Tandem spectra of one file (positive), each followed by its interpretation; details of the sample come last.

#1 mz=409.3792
(81.070, 14.4) "C6H9+"
(82.065, 5.2) "C5H8N+"
(82.073, 3.4)
(83.086, 13.9) "C6H11+"
(84.089, 3.8)
(95.049, 6.4) "C6H7O+"
(95.086, 5.0) "C7H11+"
(98.097, 19.1) "C6H12N+"
(99.100, 4.5)
(109.101, 5.3) "C8H13+"
(113.060, 4.6) "C6H9O2+"
(126.091, 100.0) "C7H12NO+"
(127.095, 37.2)
(144.102, 66.2) "C7H14NO2+"
(145.106, 25.7)
(154.123, 24.1) "C9H16NO+"
(171.149, 17.8) "C9H19N2O+"
(257.211, 18.2)
Call: C25H49N2O2+; most likely C25H48N2O2 as [M+H]+. No structure assigned. A better scan would help confirm this. Confidence 0.88. Retention 11.3 min.

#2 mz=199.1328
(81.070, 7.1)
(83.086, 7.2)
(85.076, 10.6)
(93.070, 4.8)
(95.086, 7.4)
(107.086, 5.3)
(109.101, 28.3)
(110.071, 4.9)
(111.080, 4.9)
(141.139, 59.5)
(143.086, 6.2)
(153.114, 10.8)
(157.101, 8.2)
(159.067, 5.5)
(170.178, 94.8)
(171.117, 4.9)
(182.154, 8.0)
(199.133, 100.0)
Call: Composition C11H19O3+; not identified further. Possibly formed in the source. Some main peaks are unassigned, so the spectrum may be mixed. Retention 11.3 min.

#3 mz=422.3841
(85.101, 8.8) "C6H13+"
(89.060, 25.1)
(95.086, 4.4) "C7H11+"
(109.101, 2.7)
(133.086, 13.8)
(140.107, 3.8)
(151.097, 2.3)
(157.134, 3.1)
(167.086, 13.9)
(177.113, 3.4)
(183.117, 3.4)
(195.123, 25.4) "C8H19O5+"
(199.133, 3.0)
(200.136, 3.1)
(201.139, 2.3)
(227.201, 100.0) "C14H27O2+ (C9H25NO3 lost)"
(377.326, 29.1) "C21H45O5+ (C2H7N lost)"
(422.383, 14.2) "C23H52NO5+ (precursor)"
Call: C23H52NO5+; most likely C23H48O5 as [M+NH4]+. No structure assigned. Confidence 0.75. Retention 11.0 min.
Ranked candidates for C23H48O5 [M+NH4]+: 2-[2-[2-(2-pentadecoxyethoxy)ethoxy]ethoxy]ethanol, CCCCCCCCCCCCCCCOCCOCCOCCOCCO 0.41; something else 0.59

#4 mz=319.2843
(83.086, 8.5) "C6H11+"
(85.101, 100.0) "C6H13+"
(87.081, 23.4) "C5H11O+"
(89.060, 12.8)
(99.117, 6.4) "C7H15+"
(103.075, 29.2) "C5H11O2+"
(119.086, 3.8)
(141.164, 6.0) "C10H21+ (C8H18O4 lost)"
(151.097, 6.3) "C6H15O4+ (C12H24 lost)"
(161.042, 4.8)
(175.058, 7.1)
(185.190, 3.8)
(189.073, 8.8)
(203.089, 7.0)
(217.105, 6.2)
(231.120, 6.9)
(243.232, 6.5) "C15H31O2+ (C3H8O2 lost)"
(245.136, 5.4)
Call: [M+H]+ of C18H38O4; a weak lead is Triethylene Glycol Monododecyl Ether, CCCCCCCCCCCCOCCOCCOCCO or something close to it. Class: Organooxygen compounds. Confidence 0.57. Retention 10.9 min.

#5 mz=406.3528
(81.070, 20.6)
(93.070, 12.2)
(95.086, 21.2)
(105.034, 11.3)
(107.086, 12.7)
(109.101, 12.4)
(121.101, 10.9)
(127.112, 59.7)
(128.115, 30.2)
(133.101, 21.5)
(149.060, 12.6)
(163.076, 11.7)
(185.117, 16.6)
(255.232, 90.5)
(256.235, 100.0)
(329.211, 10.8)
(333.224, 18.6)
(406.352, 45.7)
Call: Ion formula probably C22H48NO5+. Another ion of the same compound would help confirm this. Retention 11.1 min.

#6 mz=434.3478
(81.070, 8.3) "C6H9+"
(83.086, 29.3) "C6H11+"
(95.086, 9.4) "C7H11+"
(101.096, 90.1) "C6H13O+"
(107.086, 7.4) "C8H11+"
(109.101, 34.3) "C8H13+"
(127.112, 54.0) "C8H15O+"
(154.123, 82.2) "C9H16NO+"
(155.126, 34.5)
(163.076, 8.6) "C10H11O2+"
(171.138, 17.9) "C10H19O2+"
(171.149, 36.8)
(172.153, 19.8)
(173.154, 77.5) "C10H21O2+"
(199.133, 100.0) "C11H19O3+"
(227.201, 13.5) "C14H27O2+"
(235.169, 12.2) "C15H23O2+ (C8H25NO4 lost)"
(245.211, 16.0) "C14H29O3+ (C9H19NO3 lost)"
Call: Ion formula probably C23H48NO6+. Confidence 0.75. Retention 11.0 min.

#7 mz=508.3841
(81.070, 12.4) "C6H9+"
(85.065, 12.4) "C5H9O+"
(93.070, 10.5) "C7H9+"
(95.086, 13.0) "C7H11+"
(107.086, 13.9) "C8H11+"
(109.101, 11.9) "C8H13+"
(123.117, 14.3) "C9H15+"
(139.112, 12.7) "C9H15O+"
(153.091, 11.1) "C9H13O2+"
(154.123, 11.1) "C9H16NO+"
(163.075, 24.8) "C10H11O2+"
(165.128, 10.1) "C11H17O+"
(199.133, 18.9) "C11H19O3+"
(229.180, 15.8) "C13H25O3+"
(235.169, 11.6) "C15H23O2+"
(253.181, 18.2) "C15H25O3+"
(255.232, 100.0) "C16H31O2+"
(508.391, 13.5) "C26H54NO8+ (precursor)"
Call: Ion formula probably C26H54NO8+. Confidence 0.56. Retention 11.0 min.

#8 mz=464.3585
(81.070, 33.1) "C6H9+"
(95.086, 39.9) "C7H11+"
(105.034, 28.3) "C7H5O+"
(107.086, 37.5) "C8H11+"
(109.101, 30.4) "C8H13+"
(121.101, 31.2) "C9H13+"
(123.117, 26.4) "C9H15+"
(147.117, 26.0) "C11H15+"
(151.112, 26.6) "C10H15O+"
(153.091, 31.7) "C9H13O2+"
(163.076, 80.8) "C10H11O2+"
(163.148, 24.9) "C12H19+"
(165.128, 29.4) "C11H17O+"
(191.143, 30.1) "C13H19O+"
(209.154, 100.0) "C13H21O2+"
(237.185, 40.4) "C15H25O2+"
(255.232, 59.9) "C16H31O2+"
(285.185, 63.9)
Call: Ion formula probably C24H50NO7+. Another ion of the same compound would help confirm this. Confidence 0.83. Retention 11.0 min.

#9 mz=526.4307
(85.101, 10.8) "C6H13+"
(89.060, 100.0)
(95.049, 9.6) "C6H7O+"
(95.086, 8.3) "C7H11+"
(102.128, 9.3)
(105.033, 8.2) "C7H5O+"
(107.086, 13.4) "C8H11+"
(109.101, 9.1) "C8H13+"
(121.101, 8.1) "C9H13+"
(133.086, 68.5)
(149.096, 8.4) "C10H13O+"
(163.076, 16.9) "C10H11O2+"
(167.107, 10.4) "C10H15O2+"
(177.113, 18.5)
(183.117, 7.7) "C14H15+"
(229.180, 7.8) "C13H25O3+"
(327.202, 33.6) "C14H31O8+ (C13H29N lost)"
(509.409, 9.0)
Call: Ion formula probably C27H60NO8+. A better scan would help confirm this. Confidence 0.59. Retention 11.2 min.

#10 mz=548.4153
(81.070, 8.0) "C6H9+"
(85.065, 9.1) "C5H9O+"
(85.101, 10.1) "C6H13+"
(89.060, 8.5)
(95.086, 8.5) "C7H11+"
(97.065, 8.4) "C6H9O+"
(105.034, 7.8) "C7H5O+"
(109.101, 9.5) "C8H13+"
(115.075, 17.3) "C6H11O2+"
(117.091, 14.5) "C6H13O2+"
(121.101, 7.0) "C9H13+"
(149.060, 12.1) "C9H9O2+"
(153.091, 7.2) "C9H13O2+"
(163.075, 12.6) "C10H11O2+"
(199.133, 13.6) "C11H19O3+"
(229.180, 100.0) "C13H25O3+"
(427.306, 13.3)
(548.419, 15.5) "C27H59NNaO8+ (precursor)"
Call: Ion formula probably C27H59NNaO8+. Another ion of the same compound would help confirm this. Confidence 0.67. Retention 11.1 min.

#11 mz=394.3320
(84.081, 6.0) "C5H10N+"
(85.101, 9.0) "C6H13+"
(89.060, 55.5)
(95.049, 3.6)
(95.086, 3.5)
(107.070, 4.0) "C4H11O3+"
(109.101, 3.9)
(112.076, 100.0) "C6H10NO+"
(113.060, 3.7)
(130.086, 81.2) "C6H12NO2+"
(133.086, 30.7)
(151.097, 5.9)
(177.112, 5.5)
(195.123, 49.3)
(227.201, 5.4) "C14H27O2+ (C10H17NO lost)"
(349.258, 6.2)
(376.265, 3.0)
(377.326, 10.8)
Call: C24H44NO3+; most likely C24H43NO3 as [M+H]+. No structure assigned. Confidence 0.85. Retention 11.3 min.

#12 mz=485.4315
(81.070, 11.4) "C6H9+"
(83.086, 9.6) "C6H11+"
(95.086, 2.7)
(98.097, 9.1) "C6H12N+"
(105.034, 6.1) "C7H5O+"
(109.101, 2.5)
(126.091, 75.1) "C7H12NO+"
(127.076, 5.1) "C7H11O2+"
(144.102, 100.0) "C7H14NO2+"
(145.086, 2.6)
(163.075, 8.8) "C10H11O2+"
(164.079, 3.8)
(172.133, 4.1) "C9H18NO2+"
(229.181, 3.6)
(230.183, 3.1)
(282.279, 3.9)
(390.337, 3.5)
(408.348, 15.0) "C25H46NO3+ (C3H11NO lost)"
Call: Ion formula probably C28H57N2O4+. Confidence 0.55. Retention 11.3 min.

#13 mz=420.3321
(81.070, 4.1) "C6H9+"
(95.086, 7.5) "C7H11+"
(97.101, 3.3)
(103.075, 11.3) "C5H11O2+"
(109.101, 7.8) "C8H13+"
(111.117, 4.4) "C8H15+"
(127.112, 5.1) "C8H15O+"
(129.127, 4.0) "C8H17O+"
(140.107, 20.1)
(142.123, 2.9)
(158.118, 20.0) "C8H16NO2+"
(183.138, 13.7) "C11H19O2+"
(199.133, 100.0) "C11H19O3+"
(259.190, 6.1) "C14H27O4+ (C8H19NO2 lost)"
(275.186, 3.1)
(277.201, 3.8)
(327.253, 13.6) "C19H35O4+ (C3H11NO2 lost)"
(402.337, 3.7)
Call: Ion formula probably C22H46NO6+. Confidence 0.64. Retention 11.1 min.

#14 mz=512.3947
(85.101, 11.9) "C6H13+"
(89.060, 12.2)
(95.049, 10.0) "C6H7O+"
(95.086, 3.8)
(105.033, 6.9) "C7H5O+"
(107.086, 4.7) "C8H11+"
(121.101, 6.1) "C9H13+"
(133.086, 6.8)
(149.060, 3.9)
(149.096, 3.9)
(163.075, 12.4) "C10H11O2+"
(187.112, 4.2) "C13H15O+"
(203.143, 7.3) "C14H19O+"
(221.154, 9.4) "C14H21O2+"
(229.180, 100.0) "C13H25O3+"
(247.190, 7.4) "C13H27O4+"
(327.202, 3.7)
(512.395, 11.2) "C29H54NO6+ (precursor)"
Call: C29H54NO6+; most likely C29H50O6 as [M+NH4]+. No structure assigned. Confidence 0.83. Retention 11.1 min.

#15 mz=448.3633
(81.070, 3.6)
(83.086, 5.0) "C6H11+"
(85.065, 19.7) "C5H9O+"
(95.086, 4.0) "C7H11+"
(103.075, 5.4) "C5H11O2+"
(107.085, 3.1)
(109.101, 8.7) "C8H13+"
(121.101, 3.5)
(149.096, 6.8) "C10H13O+"
(166.123, 9.5) "C10H16NO+"
(167.107, 2.6)
(168.138, 13.9) "C10H18NO+"
(185.117, 6.7) "C10H17O3+"
(186.149, 18.7) "C10H20NO2+"
(199.133, 100.0) "C11H19O3+"
(213.148, 10.8) "C12H21O3+"
(227.164, 4.8) "C13H23O3+"
(430.368, 4.3)
Call: C24H50NO6+; most likely C24H46O6 as [M+NH4]+. No structure assigned. A better scan would help confirm this. Confidence 0.92. Retention 11.3 min.

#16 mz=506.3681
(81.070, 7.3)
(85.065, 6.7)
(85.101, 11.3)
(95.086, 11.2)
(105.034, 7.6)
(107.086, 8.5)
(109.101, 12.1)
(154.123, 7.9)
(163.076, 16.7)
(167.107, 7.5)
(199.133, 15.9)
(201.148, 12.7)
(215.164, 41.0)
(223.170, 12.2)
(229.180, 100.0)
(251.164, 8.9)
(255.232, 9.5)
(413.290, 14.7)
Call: Ranked ion formulas (unconfirmed): C26H52NO8+, score 0.62. Under C26H52NO8+: main product ions: 413.290 C23H41O6+, 255.232 C16H31O2+, 251.164 C15H23O3+, 229.180 C13H25O3+, 223.170 C14H23O2+, 215.164 C12H23O3+, 201.148 C11H21O3+, 199.133 C11H19O3+, 167.107 C10H15O2+, 163.076 C10H11O2+, 154.123 C9H16NO+, 109.101 C8H13+, 107.086 C8H11+, 105.034 C7H5O+, 95.086 C7H11+, 85.101 C6H13+, 85.065 C5H9O+, 81.070 C6H9+. Retention 11.1 min.

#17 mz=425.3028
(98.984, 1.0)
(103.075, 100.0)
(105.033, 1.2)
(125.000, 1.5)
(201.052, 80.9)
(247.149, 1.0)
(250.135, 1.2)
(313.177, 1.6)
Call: Ranked ion formulas (unconfirmed): C21H46O6P+, score 0.81; C26H42NaO3+, score 0.15. If right, neutral C21H45O6P, [M+H]+. Under C21H46O6P+: main product ions: 201.052 C5H14O6P+, 103.075 C5H11O2+. Retention 11.2 min.

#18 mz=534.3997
(81.070, 6.9) "C6H9+"
(85.065, 5.4) "C5H9O+"
(85.101, 21.4) "C6H13+"
(95.086, 7.5) "C7H11+"
(105.033, 4.2) "C7H5O+"
(107.086, 5.8) "C8H11+"
(109.101, 9.3) "C8H13+"
(112.076, 6.4)
(127.112, 5.1) "C8H15O+"
(163.075, 7.6) "C10H11O2+"
(187.112, 5.7) "C13H15O+"
(199.133, 13.5) "C11H19O3+"
(201.149, 51.2) "C11H21O3+"
(229.180, 100.0) "C13H25O3+"
(243.196, 95.1) "C14H27O3+"
(399.275, 10.0)
(427.305, 4.3)
(441.322, 16.2) "C25H45O6+ (C3H11NO2 lost)"
Call: Ion formula probably C28H56NO8+. Confidence 0.72. Retention 11.3 min.

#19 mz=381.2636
(81.070, 1.7)
(85.101, 18.0) "C6H13+"
(86.105, 4.7)
(89.060, 11.8)
(90.063, 3.1)
(95.049, 2.8)
(95.086, 2.0)
(113.060, 2.2)
(117.055, 2.6)
(133.086, 3.8)
(137.133, 2.0)
(153.091, 2.2)
(155.143, 3.6)
(195.123, 6.4) "C8H19O5+ (C14H18 lost)"
(196.126, 4.7)
(229.180, 100.0) "C13H25O3+ (C9H12O2 lost)"
(363.273, 2.0)
(364.315, 4.3)
Call: C22H37O5+; most likely C22H36O5 as [M+H]+. No structure assigned. A better scan would help confirm this. Confidence 0.75. Retention 10.9 min.

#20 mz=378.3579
(81.070, 5.7) "C6H9+"
(85.101, 25.0) "C6H13+"
(86.105, 7.0)
(89.060, 68.4)
(90.063, 11.1)
(95.086, 5.3) "C7H11+"
(107.070, 5.1) "C4H11O3+"
(133.086, 28.2)
(134.089, 8.6)
(149.024, 9.5)
(150.027, 5.7)
(151.097, 38.0) "C6H15O4+"
(195.123, 17.8)
(196.126, 11.8)
(227.201, 100.0)
(333.225, 23.7)
(333.300, 14.9) "C19H41O4+ (C2H7N lost)"
(378.358, 5.1) "C21H48NO4+ (precursor)"
Call: Ion formula probably C21H48NO4+. Confidence 0.89. Retention 11.0 min.

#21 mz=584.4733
(85.065, 1.6)
(87.044, 4.4) "C4H7O2+"
(89.060, 100.0) "C4H9O2+"
(95.086, 1.9)
(107.070, 1.9)
(107.085, 1.9)
(109.101, 1.8)
(117.091, 1.8)
(133.086, 72.8) "C6H13O3+"
(149.060, 3.2)
(154.123, 5.6) "C9H16NO+"
(163.076, 3.3)
(177.112, 18.7) "C8H17O4+"
(199.133, 1.6)
(221.137, 2.2)
(283.175, 3.1)
(327.203, 3.2)
(371.228, 28.1) "C16H35O9+"
Call: [M+NH4]+ of C30H62O9; a weak lead is CCCCCCCCCCCCCCOCCOCCOCCOCCOCCOCCOCCOCCO or something close to it. Class: Organooxygen compounds. Confidence 0.59. Retention 11.3 min.
Ranked candidates for C30H62O9 [M+NH4]+: CCCCCCCCCCCCCCOCCOCCOCCOCCOCCOCCOCCOCCO 0.59; something else 0.41

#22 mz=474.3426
(81.070, 3.8)
(85.101, 9.3) "C6H13+"
(93.070, 8.5) "C7H9+"
(95.086, 3.9)
(107.086, 7.7) "C8H11+"
(109.101, 3.8)
(123.117, 15.4) "C9H15+"
(127.112, 87.7) "C8H15O+"
(133.101, 12.1) "C10H13+"
(151.112, 14.2) "C10H15O+"
(163.075, 4.4) "C10H11O2+"
(195.099, 4.2)
(199.133, 5.8) "C11H19O3+"
(201.148, 3.7)
(229.180, 100.0) "C13H25O3+"
(257.175, 59.3) "C14H25O4+"
(379.284, 3.4)
(397.295, 5.3) "C23H41O5+ (C2H7NO2 lost)"
Call: Ion formula probably C25H48NO7+. Confidence 0.75. Retention 10.9 min.

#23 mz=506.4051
(81.070, 43.0) "C6H9+"
(85.065, 33.4) "C5H9O+"
(93.070, 30.8) "C7H9+"
(95.086, 50.3) "C7H11+"
(105.034, 32.2) "C7H5O+"
(107.085, 47.8) "C8H11+"
(109.101, 58.8) "C8H13+"
(123.117, 31.2) "C9H15+"
(133.102, 34.3) "C10H13+"
(154.123, 33.1) "C9H16NO+"
(159.117, 31.4) "C12H15+"
(163.076, 95.2) "C10H11O2+"
(175.148, 53.2) "C13H19+"
(199.133, 100.0) "C11H19O3+"
(201.164, 42.7) "C15H21+"
(219.175, 53.0) "C15H23O+"
(223.170, 36.0) "C14H23O2+"
(229.179, 31.3)
Call: Ion formula probably C27H56NO7+. Another ion of the same compound would help confirm this. Confidence 0.79. Retention 11.2 min.

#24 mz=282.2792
(81.070, 27.4) "C6H9+"
(83.086, 46.4) "C6H11+ (C12H25NO lost)"
(95.086, 32.3) "C7H11+ (C11H25NO lost)"
(97.065, 14.0) "C6H9O+ (C12H27N lost)"
(97.101, 47.1) "C7H13+ (C11H23NO lost)"
(100.076, 17.5) "C5H10NO+ (C13H26 lost)"
(107.086, 14.9) "C8H11+ (C10H25NO lost)"
(109.101, 20.2) "C8H13+ (C10H23NO lost)"
(111.081, 14.1) "C7H11O+ (C11H25N lost)"
(111.117, 21.5) "C8H15+ (C10H21NO lost)"
(114.091, 22.4) "C6H12NO+ (C12H24 lost)"
(121.101, 20.8) "C9H13+ (C9H23NO lost)"
(135.117, 29.1) "C10H15+ (C8H21NO lost)"
(149.133, 20.7) "C11H17+ (C7H19NO lost)"
(163.148, 12.0)
(247.242, 37.8) "C18H31+ (H2O + NH3 lost)"
(265.253, 33.1) "C18H33O+ (NH3 lost)"
(282.279, 100.0) "C18H36NO+ (precursor)"
Call: A weak lead: FA 18:1 amide, C18H35NO, [M+H]+. Confidence 0.64. Retention 11.3 min.

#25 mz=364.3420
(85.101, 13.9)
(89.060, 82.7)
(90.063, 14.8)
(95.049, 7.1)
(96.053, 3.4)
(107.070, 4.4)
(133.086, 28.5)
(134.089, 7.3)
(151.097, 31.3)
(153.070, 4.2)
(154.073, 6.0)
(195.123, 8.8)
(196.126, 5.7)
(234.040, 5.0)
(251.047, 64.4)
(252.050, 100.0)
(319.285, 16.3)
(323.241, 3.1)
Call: C20H46NO4+; most likely C20H42O4 as [M+NH4]+. No structure assigned. Some main peaks are unassigned, so the spectrum may be mixed. Retention 11.0 min.

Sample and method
Source given for the study: environmental samples
Instrument: Q Exactive
Study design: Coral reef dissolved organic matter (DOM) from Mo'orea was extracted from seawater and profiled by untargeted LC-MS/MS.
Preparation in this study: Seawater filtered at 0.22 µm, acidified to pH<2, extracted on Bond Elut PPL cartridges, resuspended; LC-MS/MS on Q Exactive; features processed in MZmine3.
Setting: coral reef, Mo'orea
Method: Q Exactive LC-MS/MS, PPL extract
Material: seawater DOM (PPL extract)
Title: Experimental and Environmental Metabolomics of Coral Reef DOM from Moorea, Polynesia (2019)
